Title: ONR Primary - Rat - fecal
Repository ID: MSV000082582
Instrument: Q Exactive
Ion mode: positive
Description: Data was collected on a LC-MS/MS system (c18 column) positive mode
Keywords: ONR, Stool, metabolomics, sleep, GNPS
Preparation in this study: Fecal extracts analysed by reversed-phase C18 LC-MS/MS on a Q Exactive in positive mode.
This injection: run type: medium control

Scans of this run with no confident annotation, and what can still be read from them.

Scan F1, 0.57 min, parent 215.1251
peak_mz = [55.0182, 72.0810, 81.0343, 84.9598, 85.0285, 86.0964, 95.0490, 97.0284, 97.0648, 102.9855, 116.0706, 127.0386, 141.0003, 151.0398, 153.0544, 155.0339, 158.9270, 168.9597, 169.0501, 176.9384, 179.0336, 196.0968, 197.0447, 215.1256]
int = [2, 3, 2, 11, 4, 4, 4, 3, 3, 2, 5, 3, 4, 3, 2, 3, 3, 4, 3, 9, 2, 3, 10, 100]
Fragments with one fitting formula: 86.0964 C5H12N+, 72.0810 C4H10N+. Often a marker: 86.0964 (leucine or isoleucine immonium); isomers are possible.

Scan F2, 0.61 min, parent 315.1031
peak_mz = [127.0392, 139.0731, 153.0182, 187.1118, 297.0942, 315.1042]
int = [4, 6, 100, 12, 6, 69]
Ranked ion formulas (unconfirmed): C18H16FO4+ 0.23.

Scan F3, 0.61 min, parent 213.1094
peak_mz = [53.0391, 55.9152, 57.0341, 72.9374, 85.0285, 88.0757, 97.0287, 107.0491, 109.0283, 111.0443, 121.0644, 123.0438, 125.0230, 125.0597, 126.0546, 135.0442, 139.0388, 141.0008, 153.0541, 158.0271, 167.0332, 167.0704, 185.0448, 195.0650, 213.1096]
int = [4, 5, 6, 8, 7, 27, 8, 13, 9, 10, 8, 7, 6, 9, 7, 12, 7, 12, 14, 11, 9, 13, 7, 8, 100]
Fragments with one fitting formula: 167.0704 C9H11O3+, 153.0541 C8H9O3+, 139.0388 C7H7O3+, 88.0757 C4H10NO+.
